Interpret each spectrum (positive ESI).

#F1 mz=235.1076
over 20%: 235.108 [precursor] 218.092 217.097 [C12H13N2O2+ (H2O lost)] 193.930 193.098 [C10H13N2O2+ (C2H2O lost)] 178.086 [C10H12NO2+ (C2H3NO lost)] 176.071 [C10H10NO2+ (C2H5NO lost)] 175.087 [C10H11N2O+ (C2H4O2 lost)] 166.086 [C9H12NO2+ (C3H3NO lost)] 132.081 [C9H10N+] 120.081 [C8H10N+] 113.964
5 to 20%: 211.941 190.098 188.925 177.074 170.914 155.107 150.066 144.066 [C6H10NO3+ (C6H5N lost)] 131.975 87.044 [C4H7O2+]
Annotation: Ion C12H15N2O3+, likely [M+H]+ of C12H14N2O3; structure open. Eluted at 62 s.

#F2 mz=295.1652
over 20%: 295.165 [precursor] 197.038 177.102 [C10H13N2O+] 101.060 [C5H9O2+]
5 to 20%: 195.113 [C10H15N2O2+] 182.129 149.108 [C9H13N2+] 114.066 86.096 [C5H12N+] 83.049 [C5H7O+] 55.055 [C4H7+]
up to 5%: 278.138 [C15H20NO4+ (NH3 lost)] 277.118 178.106 166.086 [C9H12NO2+] 130.087 [C6H12NO2+] 120.081 [C8H10N+] 97.029 [C5H5O2+] 89.060 87.044 [C4H7O2+] 84.081 [C5H10N+] 59.050 [C3H7O+]
Annotation: [M+H]+ of C15H22N2O4; probably Ile-Tyr, CCC(C)C(N)C(=O)NC(Cc1ccc(O)cc1)C(=O)O or a near isomer. Likely class: Carboxylic acids and derivatives. This scan alone may not settle the call. Eluted at 66 s.
Structure candidates for C15H22N2O4 [M+H]+, most likely first: H-Leu-Tyr-OH, CC(C)CC(N)C(=O)NC(Cc1ccc(O)cc1)C(=O)O 0.15; Ile-Tyr, CCC(C)C(N)C(=O)NC(Cc1ccc(O)cc1)C(=O)O 0.09; other 0.76

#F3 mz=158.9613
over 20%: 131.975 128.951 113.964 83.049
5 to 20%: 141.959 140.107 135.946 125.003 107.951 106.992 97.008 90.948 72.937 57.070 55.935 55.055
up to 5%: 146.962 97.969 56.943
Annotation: Likely inorganic or metal-containing ion. Eluted at 62 s.

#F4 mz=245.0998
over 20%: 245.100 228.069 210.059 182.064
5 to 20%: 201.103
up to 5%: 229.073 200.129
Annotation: Tentative composition C9H18NaO6+. This ion alone may not settle the call. Much of the strong signal is not assigned to this ion. Eluted at 62 s.

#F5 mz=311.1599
over 20%: 311.160 [precursor] 211.108 [C10H15N2O3+] 195.066 [C10H11O4+] 118.086 [C5H12NO2+] 111.055 [C5H7N2O+] 101.060 [C5H9O2+]
5 to 20%: 136.076 [C8H10NO+] 100.076 [C5H10NO+] 55.055 [C4H7+]
up to 5%: 212.112 104.053 83.049 [C5H7O+]
Annotation: Tentative composition C15H23N2O5+. This ion alone may not settle the call. Eluted at 64 s.

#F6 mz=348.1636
over 20%: 151.076 [C9H11O2+]
5 to 20%: 217.082 189.087 152.079 85.028 [C4H5O2+]
up to 5%: 145.050 [C6H9O4+] 119.049 [C8H7O+]
Annotation: [M+NH4]+ of C15H22O8; probably COc1cc(CCO)ccc1OC1OC(CO)C(O)C(O)C1O or a near isomer. Likely class: Organooxygen compounds. Eluted at 63 s.
Structure candidates for C15H22O8 [M+NH4]+, most likely first: COc1cc(CCO)ccc1OC1OC(CO)C(O)C(O)C1O 0.12; COc1cc(CCOC2OC(CO)C(O)C(O)C2O)ccc1O 0.08; COc1ccc(CCO)cc1OC1OC(CO)C(O)C(O)C1O (in silico) 0.03; other 0.77

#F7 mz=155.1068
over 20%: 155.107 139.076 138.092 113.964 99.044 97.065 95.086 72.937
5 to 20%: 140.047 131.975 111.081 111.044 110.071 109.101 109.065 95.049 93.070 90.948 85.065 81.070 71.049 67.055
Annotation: Ion C9H15O2+, likely [M+H]+ of C9H14O2; structure open. Eluted at 63 s.

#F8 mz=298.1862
over 20%: 264.086 253.128 [C10H21O7+ (C2H7N lost)] 235.117 [C10H19O6+ (C2H9NO lost)] 222.076 207.123 [C9H19O5+ (C3H9NO2 lost)] 178.087 133.086 [C6H13O3+] 131.070 [C6H11O3+] 121.086 [C5H13O3+] 103.039 [C4H7O3+] 101.060 [C5H9O2+] 89.060 [C4H9O2+] 87.044 [C4H7O2+] 70.066 [C4H8N+] 55.055 [C4H7+]
5 to 20%: 283.176 281.150 264.135 194.082 86.097 [C5H12N+] 71.086 [C5H11+] 57.070 [C4H9+]
Annotation: Tentative composition C12H28NO7+. Eluted at 63 s.

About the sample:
Organism: Homo sapiens
Instrument: Q Exactive
Study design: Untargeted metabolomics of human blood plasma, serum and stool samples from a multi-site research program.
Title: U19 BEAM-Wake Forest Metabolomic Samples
Keywords: Serum, Plasma, Fecal
Accession: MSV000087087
